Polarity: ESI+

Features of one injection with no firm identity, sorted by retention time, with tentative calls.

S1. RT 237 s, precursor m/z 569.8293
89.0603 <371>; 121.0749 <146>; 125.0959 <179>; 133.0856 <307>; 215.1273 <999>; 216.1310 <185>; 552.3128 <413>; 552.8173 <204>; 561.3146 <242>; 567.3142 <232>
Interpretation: Small ions: 89.0603 C4H9O2+. Possible markers: 89.0603 (polyethylene glycol unit).

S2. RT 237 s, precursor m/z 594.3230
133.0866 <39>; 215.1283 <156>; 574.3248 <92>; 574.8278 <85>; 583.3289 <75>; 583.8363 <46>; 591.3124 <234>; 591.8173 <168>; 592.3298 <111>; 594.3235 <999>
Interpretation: Best ion formula, uncertain: C24H49N3NaO12+. This ion alone may not settle the call.

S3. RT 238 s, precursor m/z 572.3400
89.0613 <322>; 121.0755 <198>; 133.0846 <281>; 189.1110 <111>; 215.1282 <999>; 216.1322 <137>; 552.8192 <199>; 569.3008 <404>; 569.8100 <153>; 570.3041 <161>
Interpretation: Tentatively [N-]=[N+]=NCCOCCOCCOCCOCCOCCOCCOCCOCCOCCOCCOCCO (C24H49N3O12, [M+H]+). A better scan would help confirm this.
Ranked candidates for C24H49N3O12 [M+H]+: [N-]=[N+]=NCCOCCOCCOCCOCCOCCOCCOCCOCCOCCOCCOCCO (0.68); something else (0.32)
Annotated peaks: 121.0755 C7H9N2+; 215.1282 C11H19O4+

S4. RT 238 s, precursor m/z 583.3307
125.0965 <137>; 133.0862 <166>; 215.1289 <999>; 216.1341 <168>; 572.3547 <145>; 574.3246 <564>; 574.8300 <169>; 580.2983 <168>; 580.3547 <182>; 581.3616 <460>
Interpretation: Small ions: 133.0862 C6H13O3+, 125.0965 C8H13O+. Possible markers: 133.0862 (polyethylene glycol unit).

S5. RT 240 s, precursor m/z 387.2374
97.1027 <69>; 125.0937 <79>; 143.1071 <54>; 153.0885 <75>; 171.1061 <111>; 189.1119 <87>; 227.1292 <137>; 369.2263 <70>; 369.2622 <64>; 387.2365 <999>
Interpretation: Best ion formula, uncertain: C20H35O7+.

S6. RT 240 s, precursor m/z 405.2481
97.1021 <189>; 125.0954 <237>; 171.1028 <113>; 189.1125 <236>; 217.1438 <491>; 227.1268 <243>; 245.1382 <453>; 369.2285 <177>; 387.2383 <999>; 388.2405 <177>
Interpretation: Best ion formula, uncertain: C20H37O8+.
Annotated peaks: 97.1021 C7H13+; 125.0954 C8H13O+; 189.1125 C9H17O4+; 217.1438 C11H21O4+ (C9H16O4 lost); 227.1268 C12H19O4+ (C8H18O4 lost); 245.1382 C12H21O5+ (C8H16O3 lost); 369.2285 C20H33O6+ (2 H2O lost); 387.2383 C20H35O7+ (H2O lost)

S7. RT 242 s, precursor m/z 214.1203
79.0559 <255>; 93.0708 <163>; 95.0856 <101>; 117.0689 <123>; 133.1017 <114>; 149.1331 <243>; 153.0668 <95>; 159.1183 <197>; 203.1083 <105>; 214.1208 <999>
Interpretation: Ion formula C12H17NNaO+; adduct and structure open. This ion alone may not settle the call.

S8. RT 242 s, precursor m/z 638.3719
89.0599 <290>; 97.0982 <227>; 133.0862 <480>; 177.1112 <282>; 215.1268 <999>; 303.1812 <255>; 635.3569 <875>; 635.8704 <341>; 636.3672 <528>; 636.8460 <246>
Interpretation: Small ions: 133.0862 C6H13O3+, 89.0599 C4H9O2+. Possible markers: 133.0862 (polyethylene glycol unit), 89.0599 (polyethylene glycol unit).

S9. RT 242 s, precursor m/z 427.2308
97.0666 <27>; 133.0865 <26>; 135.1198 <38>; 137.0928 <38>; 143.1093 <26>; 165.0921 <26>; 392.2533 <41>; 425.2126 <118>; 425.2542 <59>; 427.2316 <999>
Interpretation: Best ion formula, uncertain: C20H36NaO8+. A better scan would help confirm this.

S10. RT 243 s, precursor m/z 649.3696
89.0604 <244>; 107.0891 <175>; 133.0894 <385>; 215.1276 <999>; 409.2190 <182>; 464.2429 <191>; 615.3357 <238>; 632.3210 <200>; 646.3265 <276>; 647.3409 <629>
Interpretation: Small ions: 89.0604 C4H9O2+. Possible markers: 89.0604 (polyethylene glycol unit).

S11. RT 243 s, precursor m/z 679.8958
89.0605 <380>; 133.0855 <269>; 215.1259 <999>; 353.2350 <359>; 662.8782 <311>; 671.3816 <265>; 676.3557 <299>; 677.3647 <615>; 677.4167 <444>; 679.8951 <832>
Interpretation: Small ions: 89.0605 C4H9O2+. Possible markers: 89.0605 (polyethylene glycol unit).

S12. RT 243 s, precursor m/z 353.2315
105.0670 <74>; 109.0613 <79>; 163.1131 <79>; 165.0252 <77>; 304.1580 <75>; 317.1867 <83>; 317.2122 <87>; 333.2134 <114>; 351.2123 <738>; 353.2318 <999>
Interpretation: Best ion formula, uncertain: C20H33O5+.

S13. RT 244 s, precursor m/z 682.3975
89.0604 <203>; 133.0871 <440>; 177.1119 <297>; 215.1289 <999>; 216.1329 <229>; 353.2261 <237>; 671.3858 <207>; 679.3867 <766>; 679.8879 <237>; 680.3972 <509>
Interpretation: Small ions: 89.0604 C4H9O2+. Possible markers: 89.0604 (polyethylene glycol unit).

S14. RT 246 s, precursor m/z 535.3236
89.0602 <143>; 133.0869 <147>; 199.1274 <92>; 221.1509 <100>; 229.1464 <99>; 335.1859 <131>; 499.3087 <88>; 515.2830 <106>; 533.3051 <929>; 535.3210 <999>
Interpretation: Small ions: 89.0602 C4H9O2+. Possible markers: 89.0602 (polyethylene glycol unit).

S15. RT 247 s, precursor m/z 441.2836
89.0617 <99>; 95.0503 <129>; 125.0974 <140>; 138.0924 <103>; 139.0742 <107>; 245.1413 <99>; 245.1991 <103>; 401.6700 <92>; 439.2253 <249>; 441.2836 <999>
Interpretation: Unassigned.

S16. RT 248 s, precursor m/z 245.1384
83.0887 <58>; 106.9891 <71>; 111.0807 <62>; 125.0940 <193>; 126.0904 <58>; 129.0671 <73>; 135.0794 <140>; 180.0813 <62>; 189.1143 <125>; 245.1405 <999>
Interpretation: Small ions: 111.0807 C7H11O+.

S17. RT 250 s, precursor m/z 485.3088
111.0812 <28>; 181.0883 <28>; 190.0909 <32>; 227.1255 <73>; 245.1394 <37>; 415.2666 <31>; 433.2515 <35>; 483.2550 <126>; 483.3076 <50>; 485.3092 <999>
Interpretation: Small ions: 111.0812 C7H11O+.

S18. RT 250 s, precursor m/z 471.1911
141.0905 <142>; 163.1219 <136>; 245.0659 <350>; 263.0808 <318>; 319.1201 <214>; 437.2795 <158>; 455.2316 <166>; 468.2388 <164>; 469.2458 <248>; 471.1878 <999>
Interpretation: Unknown.

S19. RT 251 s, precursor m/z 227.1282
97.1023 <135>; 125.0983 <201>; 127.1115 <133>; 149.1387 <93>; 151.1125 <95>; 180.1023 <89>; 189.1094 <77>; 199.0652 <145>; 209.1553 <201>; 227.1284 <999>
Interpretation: Best ion formula, uncertain: C12H19O4+. A better scan would help confirm this.

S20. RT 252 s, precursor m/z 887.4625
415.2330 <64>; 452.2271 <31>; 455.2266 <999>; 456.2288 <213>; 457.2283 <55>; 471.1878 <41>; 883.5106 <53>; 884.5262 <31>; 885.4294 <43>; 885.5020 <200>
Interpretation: Best ion formula, uncertain: C42H72NaO18+.
Annotated peaks: 415.2330 C21H35O8+; 471.1878 C22H31O11+

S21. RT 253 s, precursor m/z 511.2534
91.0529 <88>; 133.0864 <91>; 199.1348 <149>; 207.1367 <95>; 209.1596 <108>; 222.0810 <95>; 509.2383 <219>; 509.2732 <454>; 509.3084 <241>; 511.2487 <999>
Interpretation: Small ions: 133.0864 C6H13O3+. Possible markers: 133.0864 (polyethylene glycol unit).

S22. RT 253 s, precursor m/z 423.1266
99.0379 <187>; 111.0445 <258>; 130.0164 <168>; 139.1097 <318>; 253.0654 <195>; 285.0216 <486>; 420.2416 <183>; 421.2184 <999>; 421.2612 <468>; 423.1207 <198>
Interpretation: Small ions: 111.0445 C6H7O2+.

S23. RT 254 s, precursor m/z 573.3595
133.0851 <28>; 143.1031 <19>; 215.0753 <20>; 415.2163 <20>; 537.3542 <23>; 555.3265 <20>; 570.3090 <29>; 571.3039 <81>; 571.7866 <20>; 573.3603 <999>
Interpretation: Unassigned.

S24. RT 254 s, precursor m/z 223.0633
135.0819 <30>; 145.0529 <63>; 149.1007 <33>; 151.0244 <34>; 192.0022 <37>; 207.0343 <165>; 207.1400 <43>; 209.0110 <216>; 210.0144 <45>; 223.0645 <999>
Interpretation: Likely siloxane background ion. A better scan would help confirm this.

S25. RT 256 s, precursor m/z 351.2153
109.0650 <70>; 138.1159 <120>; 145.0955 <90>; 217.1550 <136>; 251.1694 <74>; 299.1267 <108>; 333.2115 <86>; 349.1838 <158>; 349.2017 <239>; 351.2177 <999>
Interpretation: Ion formula C20H31O5+; adduct and structure open. A better scan would help confirm this.

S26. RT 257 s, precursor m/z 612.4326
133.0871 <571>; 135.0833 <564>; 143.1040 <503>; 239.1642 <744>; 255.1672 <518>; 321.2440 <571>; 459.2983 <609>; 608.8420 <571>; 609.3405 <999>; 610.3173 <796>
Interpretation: Best ion formula, uncertain: C30H62NO11+. This ion alone may not settle the call. Much of the strong signal is not assigned to this ion.

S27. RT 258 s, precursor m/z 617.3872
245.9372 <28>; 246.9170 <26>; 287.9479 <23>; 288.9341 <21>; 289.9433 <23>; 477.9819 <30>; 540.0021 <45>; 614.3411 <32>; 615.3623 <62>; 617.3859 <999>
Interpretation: Best ion formula, uncertain: C30H58NaO11+. A better scan would help confirm this.

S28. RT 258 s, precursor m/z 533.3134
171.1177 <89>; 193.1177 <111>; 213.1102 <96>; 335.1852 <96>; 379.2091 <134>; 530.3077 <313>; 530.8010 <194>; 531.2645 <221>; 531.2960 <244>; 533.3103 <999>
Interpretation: Best ion formula, uncertain: C30H45O8+. A better scan would help confirm this.

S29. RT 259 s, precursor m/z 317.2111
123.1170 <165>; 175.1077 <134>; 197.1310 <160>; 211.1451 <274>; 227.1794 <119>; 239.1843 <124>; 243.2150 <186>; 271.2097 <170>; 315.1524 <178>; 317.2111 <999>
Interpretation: Best ion formula, uncertain: C20H29O3+.

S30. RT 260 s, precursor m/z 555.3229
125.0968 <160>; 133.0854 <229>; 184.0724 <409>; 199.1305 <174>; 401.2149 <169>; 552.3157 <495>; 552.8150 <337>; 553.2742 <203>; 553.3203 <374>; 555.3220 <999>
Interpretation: Small ions: 125.0968 C8H13O+.

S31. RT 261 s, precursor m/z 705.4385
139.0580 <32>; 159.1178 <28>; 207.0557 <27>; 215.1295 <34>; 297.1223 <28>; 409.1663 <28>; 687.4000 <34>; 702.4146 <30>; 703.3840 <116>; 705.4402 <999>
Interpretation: Unknown.

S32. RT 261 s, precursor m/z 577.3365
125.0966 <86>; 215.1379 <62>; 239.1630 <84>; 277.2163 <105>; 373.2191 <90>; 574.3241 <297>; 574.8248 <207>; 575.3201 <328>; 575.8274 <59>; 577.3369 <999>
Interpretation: Best ion formula, uncertain: C32H49O9+. A better scan would help confirm this.

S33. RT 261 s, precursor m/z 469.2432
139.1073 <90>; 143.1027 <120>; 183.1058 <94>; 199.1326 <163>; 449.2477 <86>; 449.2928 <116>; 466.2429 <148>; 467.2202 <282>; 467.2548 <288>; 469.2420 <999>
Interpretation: Not annotated.

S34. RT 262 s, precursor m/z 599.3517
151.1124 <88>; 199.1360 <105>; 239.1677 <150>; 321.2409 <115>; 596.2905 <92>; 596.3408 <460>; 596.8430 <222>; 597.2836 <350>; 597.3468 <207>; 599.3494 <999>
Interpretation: Small ions: 151.1124 C10H15O+.
